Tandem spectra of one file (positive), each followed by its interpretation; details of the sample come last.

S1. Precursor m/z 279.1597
dominant, >25%: m/z 149.024 [C8H5O3+] 279.158 [C16H23O4+ precursor]
intermediate, 5-25%: m/z 95.085 [C7H11+] 107.085 [C8H11+] 123.081 [C8H11O+] 137.096 [C9H13O+] 221.117 [C13H17O3+ loss of C3H6O] 243.139 [C16H19O2+ loss of 2 H2O] 261.223
minor, <5%: m/z 109.101 [C8H13+] 121.100 123.118 [C9H15+] 139.074 149.096 [C10H13O+] 149.135 151.075 [C9H11O2+] 151.148 159.117 175.148 191.104 191.143 [C13H19O+ loss of C3H4O3] 203.143 219.101 233.116 233.154 [C15H21O2+ loss of CH2O2] 261.111 261.146 261.185
Annotation: Ion C16H23O4+, likely [M+H]+ of C16H22O4; structure open. Confidence 1.00. Elutes at 3.8 min.
Structure candidates for C16H22O4 [M+H]+, most likely first: 16% Dibutyl phthalate, CCCCOC(=O)c1ccccc1C(=O)OCCCC; 4% Diisobutyl phthalate, CC(C)COC(=O)c1ccccc1C(=O)OCC(C)C; 80% other

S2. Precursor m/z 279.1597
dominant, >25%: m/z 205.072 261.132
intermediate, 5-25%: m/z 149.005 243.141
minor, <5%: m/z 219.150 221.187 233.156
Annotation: The ion is C16H23O4+. A better scan would help confirm this. Much of the strong signal is not assigned to this ion. Elutes at 3.8 min.

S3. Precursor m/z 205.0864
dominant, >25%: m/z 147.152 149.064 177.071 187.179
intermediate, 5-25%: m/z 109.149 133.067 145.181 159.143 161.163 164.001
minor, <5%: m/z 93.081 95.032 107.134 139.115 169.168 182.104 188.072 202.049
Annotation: Tentative composition C12H13O3+. A better scan would help confirm this. Much of the strong signal is not assigned to this ion. Elutes at 3.8 min.

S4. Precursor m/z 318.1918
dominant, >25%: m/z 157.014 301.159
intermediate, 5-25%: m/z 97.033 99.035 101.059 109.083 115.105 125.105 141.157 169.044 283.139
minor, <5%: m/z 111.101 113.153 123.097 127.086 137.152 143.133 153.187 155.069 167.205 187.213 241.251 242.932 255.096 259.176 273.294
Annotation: The ion is C15H28NO6+. A better scan would help confirm this. Much of the strong signal is not assigned to this ion. Elutes at 3.8 min.

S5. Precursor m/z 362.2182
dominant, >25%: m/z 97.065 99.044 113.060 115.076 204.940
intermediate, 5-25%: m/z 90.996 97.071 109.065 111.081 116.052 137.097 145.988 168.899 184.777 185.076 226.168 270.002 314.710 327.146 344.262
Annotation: The ion is C17H32NO7+. A better scan would help confirm this. Elutes at 3.8 min.

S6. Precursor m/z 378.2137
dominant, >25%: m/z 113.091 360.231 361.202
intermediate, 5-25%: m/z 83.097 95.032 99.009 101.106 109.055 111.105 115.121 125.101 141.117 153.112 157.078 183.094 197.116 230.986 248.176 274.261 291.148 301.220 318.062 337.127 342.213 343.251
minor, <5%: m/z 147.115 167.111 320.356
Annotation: Low-mass fragments fit 101.106 C5H13N2+, 99.009 C4H3O3+. Formula: undetermined. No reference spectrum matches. Elutes at 3.9 min.

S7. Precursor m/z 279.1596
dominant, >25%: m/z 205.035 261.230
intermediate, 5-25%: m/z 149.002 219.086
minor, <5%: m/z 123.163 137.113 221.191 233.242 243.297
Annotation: The ion is C16H23O4+. A better scan would help confirm this. Much of the strong signal is not assigned to this ion. Elutes at 4.0 min.

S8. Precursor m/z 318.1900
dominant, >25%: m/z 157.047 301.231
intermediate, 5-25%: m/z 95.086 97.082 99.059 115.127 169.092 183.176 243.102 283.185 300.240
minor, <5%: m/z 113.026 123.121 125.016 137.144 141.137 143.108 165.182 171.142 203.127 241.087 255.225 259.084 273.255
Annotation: The ion is C15H28NO6+. A better scan would help confirm this. Much of the strong signal is not assigned to this ion. Elutes at 4.0 min.

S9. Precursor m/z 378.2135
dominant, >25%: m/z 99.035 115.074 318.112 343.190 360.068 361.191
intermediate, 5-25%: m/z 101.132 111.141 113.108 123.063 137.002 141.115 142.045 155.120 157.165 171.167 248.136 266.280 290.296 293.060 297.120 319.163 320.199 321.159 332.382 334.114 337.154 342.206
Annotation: Low-mass fragments fit 113.108 C6H13N2+, 101.132 C7H17+. Formula: undetermined. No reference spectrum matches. Elutes at 4.1 min.

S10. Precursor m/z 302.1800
dominant, >25%: m/z 158.084 [C5H9FN5+] 302.178 [C16H21FN5+ precursor]
intermediate, 5-25%: m/z 145.102 [C11H13+]
minor, <5%: m/z 138.078 [C5H8N5+]
Annotation: Ion C16H21FN5+, likely [M+H]+ of C16H20FN5; structure open. Confidence 0.71. Elutes at 4.1 min.
Structure candidates for C16H20FN5 [M+H]+, most likely first: 31% Indaziflam, Cc1ccc2c(c1)C(Nc1nc(N)nc(C(C)F)n1)C(C)C2; 69% other

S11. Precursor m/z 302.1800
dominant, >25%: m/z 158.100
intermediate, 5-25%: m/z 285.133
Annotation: Tentative composition C16H21FN5+. A better scan would help confirm this. Much of the strong signal is not assigned to this ion. Elutes at 4.2 min.

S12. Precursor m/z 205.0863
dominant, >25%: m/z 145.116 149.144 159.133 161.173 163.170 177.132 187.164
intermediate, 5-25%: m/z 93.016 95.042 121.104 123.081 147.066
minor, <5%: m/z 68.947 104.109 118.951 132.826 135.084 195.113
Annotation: Tentative composition C12H13O3+. A better scan would help confirm this. Much of the strong signal is not assigned to this ion. Elutes at 4.2 min.

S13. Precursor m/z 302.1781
dominant, >25%: m/z 145.102 [C11H13+] 158.084 [C5H9FN5+]
intermediate, 5-25%: m/z 138.078 [C5H8N5+] 302.178 [C16H21FN5+ precursor]
Annotation: Ion C16H21FN5+, likely [M+H]+ of C16H20FN5; structure open. Confidence 0.71. Elutes at 4.3 min.
Structure candidates for C16H20FN5 [M+H]+, most likely first: 31% Indaziflam, Cc1ccc2c(c1)C(Nc1nc(N)nc(C(C)F)n1)C(C)C2; 69% other

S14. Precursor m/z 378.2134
dominant, >25%: m/z 90.055 91.861 97.065 [C6H9O+] 99.044 [C5H7O2+] 101.060 [C5H9O2+] 113.059 [C6H9O2+] 115.075 [C6H11O2+] 123.080 [C8H11O+] 131.070 [C6H11O3+] 227.234 283.051 316.954 360.115 360.215
intermediate, 5-25%: m/z 360.183
Annotation: Tentative composition C17H32NO8+. The call may need more than this one scan. Confidence 0.62. Elutes at 4.3 min.

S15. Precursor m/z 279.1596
dominant, >25%: m/z 149.024 [C8H5O3+] 279.158 [C16H23O4+ precursor]
intermediate, 5-25%: m/z 123.080 [C8H11O+] 137.096 [C9H13O+]
minor, <5%: m/z 92.931 109.065 109.102 111.044 111.080 121.102 151.079 163.067 174.015 233.156 243.138 [C16H19O2+ loss of 2 H2O] 261.115 261.150 [C16H21O3+ loss of H2O] 261.183 261.222
Annotation: Ion C16H23O4+, likely [M+H]+ of C16H22O4; structure open. Confidence 0.94. Elutes at 4.4 min.
Structure candidates for C16H22O4 [M+H]+, most likely first: 30% Dibutyl phthalate, CCCCOC(=O)c1ccccc1C(=O)OCCCC; 7% Diisobutyl phthalate, CC(C)COC(=O)c1ccccc1C(=O)OCC(C)C; 5% MEHP, CCCCC(CC)COC(=O)c1ccccc1C(=O)O; 58% other

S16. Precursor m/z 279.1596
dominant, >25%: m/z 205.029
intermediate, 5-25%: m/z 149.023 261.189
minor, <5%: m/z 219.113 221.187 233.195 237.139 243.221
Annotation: The ion is C16H23O4+. A better scan would help confirm this. Much of the strong signal is not assigned to this ion. Elutes at 4.4 min.

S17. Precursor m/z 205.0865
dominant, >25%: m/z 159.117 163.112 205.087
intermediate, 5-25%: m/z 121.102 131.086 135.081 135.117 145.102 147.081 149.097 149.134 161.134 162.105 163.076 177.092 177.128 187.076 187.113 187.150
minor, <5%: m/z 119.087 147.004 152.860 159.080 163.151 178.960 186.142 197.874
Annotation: Tentative composition C12H13O3+. A better scan would help confirm this. Elutes at 4.4 min.

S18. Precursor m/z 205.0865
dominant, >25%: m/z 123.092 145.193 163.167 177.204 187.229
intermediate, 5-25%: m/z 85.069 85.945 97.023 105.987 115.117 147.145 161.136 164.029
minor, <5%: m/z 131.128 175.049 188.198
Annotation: Tentative composition C12H13O3+. A better scan would help confirm this. Much of the strong signal is not assigned to this ion. Elutes at 4.4 min.

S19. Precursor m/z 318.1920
dominant, >25%: m/z 157.007 301.164 [C15H25O6+ loss of NH3]
intermediate, 5-25%: m/z 99.068 101.086 109.135 113.022 115.070 165.091 [C10H13O2+] 169.196 [C12H25+] 243.178 283.169 300.362
minor, <5%: m/z 95.123 111.086 123.149 125.025 127.006 141.090 143.184 155.100 171.210 183.136 191.111 203.166 205.006 255.141 265.147 273.066
Annotation: Ion C15H28NO6+, likely [M+NH4]+ of C15H24O6; structure open. A better scan would help confirm this. Confidence 0.87. Elutes at 4.5 min.

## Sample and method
MS platform: LTQ Velos ETD
Run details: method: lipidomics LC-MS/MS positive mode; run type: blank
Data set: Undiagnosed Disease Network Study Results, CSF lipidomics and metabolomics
